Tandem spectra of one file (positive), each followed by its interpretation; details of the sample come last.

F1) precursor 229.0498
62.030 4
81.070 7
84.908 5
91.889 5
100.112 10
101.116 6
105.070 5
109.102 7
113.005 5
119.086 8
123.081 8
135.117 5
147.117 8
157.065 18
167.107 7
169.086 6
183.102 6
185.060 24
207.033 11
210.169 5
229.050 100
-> Tentatively Urolithin, O=c1oc2cc(O)ccc2c2ccc(O)cc12 or a related isomer (C13H8O4, [M+H]+). Elutes at 204 s.

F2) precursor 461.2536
55.055 12 C4H7+
69.070 12 C5H9+
71.050 37 C4H7O+
91.889 15
99.044 100 C5H7O2+
119.086 11 C9H11+
135.117 9 C10H15+
145.102 12 C11H13+
147.117 13 C11H15+
159.117 13 C12H15+
168.102 15
173.096 18 C12H13O+
175.112 11 C12H15O+
180.102 76
183.117 14 C14H15+
185.133 12 C14H17+
205.123 16 C13H17O2+
225.128 11 C16H17O+
229.159 17 C16H21O+
247.169 57 C16H23O2+
281.153 11 C19H21O2+
407.222 19 C26H31O4+ loss of 3 H2O
-> Best ion formula, uncertain: C26H37O7+. Elutes at 213 s.

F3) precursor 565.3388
78.109 3
78.999 3
102.095 3
108.081 9 C7H10N+
124.076 18 C7H10NO+
138.092 4
180.102 100 C10H14NO2+
181.106 6
270.878 3
273.160 5 C16H21N2O2+
275.140 9 C15H19N2O3+
303.171 28 C17H23N2O3+
304.175 7
365.302 4
440.258 4
462.908 4
469.378 3
480.811 3
508.362 3
537.489 3
-> Best ion formula, uncertain: C32H45N4O5+. This ion alone may not settle the call. Elutes at 241 s.

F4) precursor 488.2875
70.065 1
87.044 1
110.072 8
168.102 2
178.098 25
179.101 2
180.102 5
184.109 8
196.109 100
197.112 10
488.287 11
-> Fragments with one fitting formula: 110.072 C5H8N3+. Tentative formulas, best first: C25H38N5O5+, score 0.17. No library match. Elutes at 195 s.

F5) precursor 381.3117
67.055 7 C5H7+
70.066 7 C4H8N+
72.081 33 C4H10N+
81.070 11 C6H9+
93.070 5 C7H9+
95.086 8 C7H11+
98.060 8 C5H8NO+
109.101 8 C8H13+
115.087 10 C5H11N2O+
121.102 4 C9H13+
131.086 6 C10H11+
147.081 5 C10H11O+
187.112 8 C13H15O+
229.195 8
257.190 9
328.264 13 C22H34NO+ loss of 2 H2O + NH3
345.291 12 C22H37N2O+ loss of 2 H2O
346.274 11 C22H36NO2+ loss of H2O + NH3
362.290 4
363.300 8 C22H39N2O2+ loss of H2O
364.285 17 C22H38NO3+ loss of NH3
381.312 100 C22H41N2O3+ (precursor)
-> C22H41N2O3+; most likely C22H40N2O3 as [M+H]+. No structure assigned. This scan alone may not settle the call. Elutes at 237 s.

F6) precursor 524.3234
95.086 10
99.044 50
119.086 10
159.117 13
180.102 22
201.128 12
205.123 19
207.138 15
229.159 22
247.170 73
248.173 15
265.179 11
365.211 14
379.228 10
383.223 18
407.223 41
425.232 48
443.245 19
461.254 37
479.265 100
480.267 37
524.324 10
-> Precursor loses C2H7N to 479.265. Fragments with one fitting formula: 159.117 C12H15+, 119.086 C9H11+, 99.044 C5H7O2+, 95.086 C7H11+. No formula scored well. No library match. Elutes at 213 s.

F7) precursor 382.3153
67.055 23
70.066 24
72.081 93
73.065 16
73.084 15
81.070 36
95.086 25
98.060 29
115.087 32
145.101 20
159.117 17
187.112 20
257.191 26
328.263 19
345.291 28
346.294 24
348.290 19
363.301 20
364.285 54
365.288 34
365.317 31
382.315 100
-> Best ion formula, uncertain: C22H41N2O3+. What was isolated is the M+1 isotope of that ion. Elutes at 237 s.

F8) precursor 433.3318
67.055 4 C5H7+
81.070 4 C6H9+
85.065 11 C5H9O+
95.086 5 C7H11+
107.086 4 C8H11+
113.060 10 C6H9O2+
119.086 14 C9H11+
120.089 4
121.101 6 C9H13+
145.102 5 C11H13+
147.117 17 C11H15+
159.117 8 C12H15+
161.133 13 C12H17+
173.133 6 C13H17+
255.211 90 C19H27+
256.214 18
273.222 100 C19H29O+
274.225 23
357.280 8 C24H37O2+ loss of C3H8O2
415.321 26 C27H43O3+ loss of H2O
416.325 10
433.332 16 C27H45O4+ (precursor)
-> Tentatively Barbourgenin, CC1C2C(CC3C4CCC5CC(O)CCC5(C)C4CCC32C)OC12CCC(CO)CO2 or a related isomer (C27H44O4, [M+H]+). Elutes at 292 s.

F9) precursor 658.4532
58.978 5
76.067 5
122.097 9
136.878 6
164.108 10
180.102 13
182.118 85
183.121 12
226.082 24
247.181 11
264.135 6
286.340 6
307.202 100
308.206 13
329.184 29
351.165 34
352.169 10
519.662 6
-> Fragments with one fitting formula: 164.108 C10H14NO+, 122.097 C8H12N+. No formula scored well. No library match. Elutes at 220 s.

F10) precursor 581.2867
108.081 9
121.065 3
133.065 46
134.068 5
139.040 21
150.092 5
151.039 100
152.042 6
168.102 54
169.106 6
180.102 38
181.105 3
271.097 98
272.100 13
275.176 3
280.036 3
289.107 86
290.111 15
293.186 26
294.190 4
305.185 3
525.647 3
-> Fragments with one fitting formula: 150.092 C9H12NO+, 139.040 C7H7O3+, 108.081 C7H10N+. Tentative formulas, best first: C32H41N2O8+, score 0.20. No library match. Elutes at 239 s.

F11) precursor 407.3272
72.081 22 C4H10N+
81.070 9 C6H9+
95.086 11 C7H11+
107.086 10 C8H11+
114.092 100 C6H12NO+
115.087 12 C5H11N2O+
131.118 63 C6H15N2O+
133.102 9 C10H13+
147.117 12 C11H15+
157.097 12 C7H13N2O2+
161.133 10 C12H17+
215.180 14 C16H23+
259.206 19 C18H27O+
309.258 30 C23H33+ loss of CH10N2O3
327.268 35 C23H35O+ loss of CH8N2O2
337.253 24
348.290 11 C22H38NO2+ loss of C2H5NO
355.264 61
356.267 13
373.274 61
374.277 9
391.285 20
-> Ion formula C24H43N2O3+; adduct and structure open. This scan alone may not settle the call. Elutes at 269 s.

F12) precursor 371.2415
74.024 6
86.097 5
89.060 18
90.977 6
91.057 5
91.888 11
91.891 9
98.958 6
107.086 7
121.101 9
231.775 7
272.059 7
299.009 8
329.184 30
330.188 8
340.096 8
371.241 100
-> Fragments with one fitting formula: 121.101 C9H13+, 107.086 C8H11+, 89.060 C4H9O2+, 86.097 C5H12N+, 74.024 C2H4NO2+. No formula scored well. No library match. Elutes at 216 s.

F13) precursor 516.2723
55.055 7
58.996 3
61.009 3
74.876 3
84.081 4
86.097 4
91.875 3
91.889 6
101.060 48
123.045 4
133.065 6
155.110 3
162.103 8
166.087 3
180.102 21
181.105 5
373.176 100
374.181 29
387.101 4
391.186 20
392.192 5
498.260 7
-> Fragments with one fitting formula: 162.103 C9H12N3+, 101.060 C5H9O2+, 55.055 C4H7+. Tentative formulas, best first: C27H38N3O7+, score 0.11. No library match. Elutes at 196 s.

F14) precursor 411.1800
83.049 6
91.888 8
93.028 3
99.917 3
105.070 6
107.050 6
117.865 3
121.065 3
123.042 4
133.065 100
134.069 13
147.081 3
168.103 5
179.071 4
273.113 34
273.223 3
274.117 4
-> Fragments with one fitting formula: 107.050 C7H7O+, 105.070 C8H9+, 83.049 C5H7O+. No formula scored well. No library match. Elutes at 232 s.

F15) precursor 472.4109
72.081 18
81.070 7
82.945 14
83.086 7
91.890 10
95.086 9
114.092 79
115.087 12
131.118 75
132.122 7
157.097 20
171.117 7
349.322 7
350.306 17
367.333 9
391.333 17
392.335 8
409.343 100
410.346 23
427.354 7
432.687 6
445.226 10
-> Fragments with one fitting formula: 171.117 C13H15+, 157.097 C7H13N2O2+, 131.118 C6H15N2O+, 115.087 C5H11N2O+, 114.092 C6H12NO+, 95.086 C7H11+, 83.086 C6H11+, 81.070 C6H9+, 72.081 C4H10N+. No formula scored well. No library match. Elutes at 285 s.

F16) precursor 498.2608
70.969 3
118.965 3
134.060 22 C8H8NO+
146.060 57 C9H8NO+
147.064 4
147.156 3
150.092 6 C9H12NO+
160.076 27 C10H10NO+
168.102 15 C9H14NO2+
173.200 3
180.102 13 C10H14NO2+
188.071 50 C11H10NO2+
189.074 6
206.082 100 C11H12NO3+
207.085 7
210.113 7 C11H16NO3+
216.062 3
258.849 3
293.187 9 C16H25N2O3+
335.197 9 C18H27N2O4+
347.125 4
419.877 4
-> Best ion formula, uncertain: C27H36N3O6+. Elutes at 206 s.

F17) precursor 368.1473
76.895 6
98.097 8 C6H12N+
133.102 6 C10H13+
152.136 5
166.087 6 C9H12NO2+
180.102 39 C10H14NO2+
193.853 6
194.118 6 C11H16NO2+
201.128 6 C14H17O+
245.102 13 C12H16NNaO3+•
257.191 5
287.201 5
308.126 100 C17H19NNaO3+ loss of C2H4O2
309.130 22
315.122 7
315.197 8
332.223 10
338.138 7 C18H21NNaO4+ loss of CH2O
350.234 7
351.213 6
359.753 6
368.147 39 C19H23NNaO5+ (precursor)
-> Best ion formula, uncertain: C19H23NNaO5+. Elutes at 205 s.

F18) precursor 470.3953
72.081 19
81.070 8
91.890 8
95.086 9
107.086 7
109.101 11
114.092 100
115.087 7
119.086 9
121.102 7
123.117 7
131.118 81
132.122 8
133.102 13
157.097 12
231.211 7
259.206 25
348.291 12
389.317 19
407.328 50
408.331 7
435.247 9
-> Tentative formulas, best first: C26H52N3O4+, score 0.76. If right, neutral C26H51N3O4, [M+H]+. Under C26H52N3O4+: peaks explained: 407.328 C24H43N2O3+, 389.317 C24H41N2O2+, 231.211 C17H27+, 157.097 C7H13N2O2+, 133.102 C10H13+, 131.118 C6H15N2O+, 123.117 C9H15+, 121.102 C9H13+, 119.086 C9H11+, 115.087 C5H11N2O+, 114.092 C6H12NO+, 109.101 C8H13+, 107.086 C8H11+, 95.086 C7H11+, 81.070 C6H9+, 72.081 C4H10N+. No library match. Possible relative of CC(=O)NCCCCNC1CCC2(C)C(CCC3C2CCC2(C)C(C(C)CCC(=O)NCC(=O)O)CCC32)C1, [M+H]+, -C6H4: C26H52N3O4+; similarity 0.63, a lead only. Elutes at 270 s.

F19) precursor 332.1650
55.055 10 C4H7+
58.947 1
59.050 3 C3H7O+
71.039 1
81.070 2 C6H9+
83.049 3 C5H7O+
92.034 1
99.044 1
101.060 12 C5H9O2+
109.101 2
121.102 1
145.882 1
170.097 2
187.935 1
201.055 1
220.869 1
232.112 50 C17H14N+
232.178 1
233.116 8
281.174 2
332.165 100 C22H22NO2+ (precursor)
-> C22H22NO2+; most likely C22H22NO2 as [M]+. No structure assigned. Elutes at 210 s.
Chance of each structure for C22H22NO2 [M]+: 5-(3,5-diphenylpyridin-1-ium-1-yl)pentanoic acid, O=C(O)CCCC[n+]1cc(-c2ccccc2)cc(-c2ccccc2)c1, p=0.48 | O=C(O)CCCC[n+]1ccc(C=Cc2cccc3ccccc23)cc1 (in silico), p=0.06 | something else, p=0.46

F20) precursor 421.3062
67.055 20 C5H7+
69.070 15 C5H9+
72.081 21 C4H10N+
81.070 27 C6H9+
95.086 26 C7H11+
107.086 14 C8H11+
109.101 18 C8H13+
114.092 62 C6H12NO+
131.118 44 C6H15N2O+
147.081 21 C10H11O+
175.076 25 C11H11O2+
175.112 15 C12H15O+
215.180 15 C16H23+
227.180 14 C17H23+
245.190 18 C17H25O+
255.174 23
273.185 23 C18H25O2+
344.259 16 C22H34NO2+ loss of C2H7NO2
367.299 46
385.310 38
403.296 100 C24H39N2O3+ loss of H2O
404.299 22
-> Best ion formula, uncertain: C24H41N2O4+. Elutes at 271 s.

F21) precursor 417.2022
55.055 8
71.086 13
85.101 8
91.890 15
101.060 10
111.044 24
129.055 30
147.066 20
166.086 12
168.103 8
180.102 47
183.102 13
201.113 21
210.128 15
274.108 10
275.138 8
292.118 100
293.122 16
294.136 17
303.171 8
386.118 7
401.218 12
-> Tentative formulas, best first: C22H29N2O6+, score 0.53. If right, neutral C22H28N2O6, [M+H]+. Under C22H29N2O6+: fragments: 303.171 C17H23N2O3+, 292.118 C15H18NO5+, 274.108 C15H16NO4+, 210.128 C15H16N+, 201.113 C10H17O4+, 183.102 C10H15O3+, 180.102 C10H14NO2+, 168.103 C9H14NO2+, 166.086 C9H12NO2+, 147.066 C6H11O4+, 129.055 C6H9O3+, 111.044 C6H7O2+, 101.060 C5H9O2+, 85.101 C6H13+, 71.086 C5H11+, 55.055 C4H7+. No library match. Elutes at 207 s.

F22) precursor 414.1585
70.065 8 C4H8N+
81.070 8 C6H9+
87.096 5
88.086 5 C3H10N3+
91.889 6
107.972 6
110.088 6
123.081 5 C8H11O+
126.092 14 C7H12NO+
179.790 6
191.129 5
203.013 5
253.785 6
271.064 35 C15H12ClN2O+
272.066 6
273.060 10
290.103 25
309.079 7 C18H14ClN2O+
383.116 100 C21H20ClN2O3+ loss of CH5N
384.120 26
385.114 13
414.159 41 C22H25ClN3O3+ (precursor)
-> Tentatively CNCCC(CCC(=O)O)n1nc(Cc2ccc(Cl)cc2)c2ccccc2c1=O or a related isomer (C22H24ClN3O3, [M+H]+). Elutes at 210 s.

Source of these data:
Sample origin: Homo sapiens
Acquired on: Q Exactive
Study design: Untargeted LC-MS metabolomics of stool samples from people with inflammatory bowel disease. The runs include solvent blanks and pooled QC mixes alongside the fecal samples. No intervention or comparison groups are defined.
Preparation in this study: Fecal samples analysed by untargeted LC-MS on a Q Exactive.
Clinical group: inflammatory bowel disease
Material: feces
Title: IBD Stool Samples Metabolomics
Tags: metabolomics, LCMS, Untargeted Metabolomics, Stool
